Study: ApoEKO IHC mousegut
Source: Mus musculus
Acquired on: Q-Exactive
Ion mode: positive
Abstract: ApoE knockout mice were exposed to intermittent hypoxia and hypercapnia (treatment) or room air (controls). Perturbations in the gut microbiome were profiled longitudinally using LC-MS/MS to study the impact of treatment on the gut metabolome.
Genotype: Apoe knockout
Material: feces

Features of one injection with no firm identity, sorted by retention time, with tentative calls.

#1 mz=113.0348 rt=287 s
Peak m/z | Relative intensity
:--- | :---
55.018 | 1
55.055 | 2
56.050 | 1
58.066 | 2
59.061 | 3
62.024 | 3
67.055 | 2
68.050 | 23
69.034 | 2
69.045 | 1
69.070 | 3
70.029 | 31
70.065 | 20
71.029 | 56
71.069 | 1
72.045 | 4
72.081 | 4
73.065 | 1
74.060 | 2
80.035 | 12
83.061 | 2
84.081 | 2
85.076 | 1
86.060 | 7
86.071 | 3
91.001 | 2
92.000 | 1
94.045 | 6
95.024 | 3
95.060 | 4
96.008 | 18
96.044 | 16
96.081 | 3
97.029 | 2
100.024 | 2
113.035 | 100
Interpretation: Ion formula C4H5N2O2+; adduct and structure open.

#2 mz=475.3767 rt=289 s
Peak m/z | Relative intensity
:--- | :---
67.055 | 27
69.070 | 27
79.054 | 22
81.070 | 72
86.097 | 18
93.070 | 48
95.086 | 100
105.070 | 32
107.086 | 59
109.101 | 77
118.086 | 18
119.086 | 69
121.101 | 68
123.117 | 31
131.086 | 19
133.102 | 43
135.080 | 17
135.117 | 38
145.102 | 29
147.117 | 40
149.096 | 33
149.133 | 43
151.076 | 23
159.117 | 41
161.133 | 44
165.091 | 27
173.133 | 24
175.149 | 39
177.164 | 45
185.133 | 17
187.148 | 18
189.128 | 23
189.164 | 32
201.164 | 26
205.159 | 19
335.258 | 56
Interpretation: By mass alone: 173.133 C13H17+, 161.133 C12H17+, 159.117 C12H15+, 149.133 C11H17+, 149.096 C10H13O+, 147.117 C11H15+, 145.102 C11H13+, 135.117 C10H15+, 135.080 C9H11O+, 133.102 C10H13+, 131.086 C10H11+, 123.117 C9H15+, 121.101 C9H13+, 119.086 C9H11+, 118.086 C5H12NO2+, 109.101 C8H13+, 107.086 C8H11+, 105.070 C8H9+, 95.086 C7H11+, 93.070 C7H9+, 86.097 C5H12N+, 81.070 C6H9+, 79.054 C6H7+, 69.070 C5H9+, 67.055 C5H7+. Possible markers: 86.097 (leucine or isoleucine immonium).

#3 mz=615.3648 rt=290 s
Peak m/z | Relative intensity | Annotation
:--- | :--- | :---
81.070 | 1 | 
95.086 | 1 | 
107.086 | 1 | 
133.102 | 1 | 
145.102 | 1 | 
146.060 | 3 | 
147.117 | 1 | 
159.117 | 1 | 
162.055 | 67 | C9H8NO2+
163.058 | 6 | 
190.050 | 37 | C10H8NO3+
191.054 | 4 | 
199.149 | 1 | 
208.061 | 100 | C10H10NO4+
209.064 | 11 | 
209.133 | 1 | 
227.143 | 1 | 
245.154 | 1 | 
319.242 | 1 | 
337.253 | 2 | 
355.263 | 25 | C24H35O2+
356.267 | 8 | 
Interpretation: Ion formula probably C34H51N2O8+. Likely class: Steroids and steroid derivatives.

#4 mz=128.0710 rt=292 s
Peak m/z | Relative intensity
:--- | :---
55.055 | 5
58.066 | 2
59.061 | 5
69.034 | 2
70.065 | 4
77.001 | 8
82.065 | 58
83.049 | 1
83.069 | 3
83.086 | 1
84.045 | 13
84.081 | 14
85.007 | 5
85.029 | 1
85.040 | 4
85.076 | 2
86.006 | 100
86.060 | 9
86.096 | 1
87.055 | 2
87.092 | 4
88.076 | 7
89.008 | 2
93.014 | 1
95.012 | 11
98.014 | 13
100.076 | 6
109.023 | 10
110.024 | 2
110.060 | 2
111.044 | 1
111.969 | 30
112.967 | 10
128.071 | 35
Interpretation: Ion formula probably C6H10NO2+. Some main peaks are unassigned, so the spectrum may be mixed.

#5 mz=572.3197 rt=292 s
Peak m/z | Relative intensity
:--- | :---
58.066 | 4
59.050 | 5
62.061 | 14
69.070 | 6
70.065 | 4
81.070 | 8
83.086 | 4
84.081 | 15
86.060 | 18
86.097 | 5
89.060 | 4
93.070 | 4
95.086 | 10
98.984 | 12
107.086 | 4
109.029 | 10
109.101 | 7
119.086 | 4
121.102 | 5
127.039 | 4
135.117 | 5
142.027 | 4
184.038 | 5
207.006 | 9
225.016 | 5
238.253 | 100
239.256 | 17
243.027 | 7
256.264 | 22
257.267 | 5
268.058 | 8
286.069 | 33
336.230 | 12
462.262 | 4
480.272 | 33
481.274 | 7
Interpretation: By mass alone: 135.117 C10H15+, 109.101 C8H13+, 109.029 C6H5O2+, 95.086 C7H11+, 86.060 C4H8NO+, 84.081 C5H10N+, 81.070 C6H9+, 69.070 C5H9+, 62.061 C2H8NO+. Candidate ion formulas, none certain: C25H51NO11P+ 0.40; C30H47NNaO8+ 0.09.

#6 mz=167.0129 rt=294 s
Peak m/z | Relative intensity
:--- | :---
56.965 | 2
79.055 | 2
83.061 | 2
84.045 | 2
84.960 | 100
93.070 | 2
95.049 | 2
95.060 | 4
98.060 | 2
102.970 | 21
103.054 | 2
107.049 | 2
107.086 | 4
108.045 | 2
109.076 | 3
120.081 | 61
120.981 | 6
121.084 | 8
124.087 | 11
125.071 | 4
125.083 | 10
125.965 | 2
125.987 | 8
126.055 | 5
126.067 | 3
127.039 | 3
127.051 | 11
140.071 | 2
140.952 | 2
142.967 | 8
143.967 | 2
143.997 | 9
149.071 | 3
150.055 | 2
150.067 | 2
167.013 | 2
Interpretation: Likely calcium adduct ion: CaC5H7N2O2+. This scan alone may not settle the call.

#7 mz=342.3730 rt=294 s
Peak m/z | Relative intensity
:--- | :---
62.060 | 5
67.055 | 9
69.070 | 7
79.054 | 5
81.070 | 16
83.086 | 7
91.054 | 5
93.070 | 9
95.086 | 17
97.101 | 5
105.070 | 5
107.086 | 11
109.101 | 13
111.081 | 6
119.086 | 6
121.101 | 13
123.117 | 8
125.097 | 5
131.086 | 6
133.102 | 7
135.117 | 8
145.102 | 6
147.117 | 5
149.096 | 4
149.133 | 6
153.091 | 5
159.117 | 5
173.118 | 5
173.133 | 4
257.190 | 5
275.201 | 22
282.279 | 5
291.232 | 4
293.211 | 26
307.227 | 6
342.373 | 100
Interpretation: Ion formula probably C22H48NO+. This scan alone may not settle the call.

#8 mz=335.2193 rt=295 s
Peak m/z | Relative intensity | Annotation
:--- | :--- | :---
67.055 | 1 | C5H7+
69.070 | 1 | C5H9+
79.054 | 1 | C6H7+
81.070 | 2 | C6H9+
91.054 | 1 | C7H7+
93.070 | 1 | C7H9+
95.086 | 2 | C7H11+
97.101 | 1 | C7H13+
105.070 | 1 | C8H9+
107.086 | 1 | C8H11+
109.065 | 1 | C7H9O+
109.101 | 1 | C8H13+
119.086 | 1 | C9H11+
121.102 | 2 | C9H13+
123.117 | 1 | C9H15+
126.022 | 1 | 
133.102 | 1 | C10H13+
135.117 | 1 | C10H15+
145.102 | 1 | C11H13+ (loss of C7H19NaO4)
147.117 | 1 | C11H15+ (loss of C7H17NaO4)
149.133 | 1 | C11H17+ (loss of C7H15NaO4)
151.112 | 1 | C10H15O+ (loss of C8H17NaO3)
161.133 | 1 | C12H17+ (loss of C6H15NaO4)
195.100 | 4 | C9H16NaO3+ (loss of C9H16O)
196.103 | 1 | 
291.232 | 1 | 
294.243 | 1 | 
301.216 | 1 | 
317.211 | 1 | 
335.220 | 100 | precursor
Interpretation: Ion formula probably C18H32NaO4+.
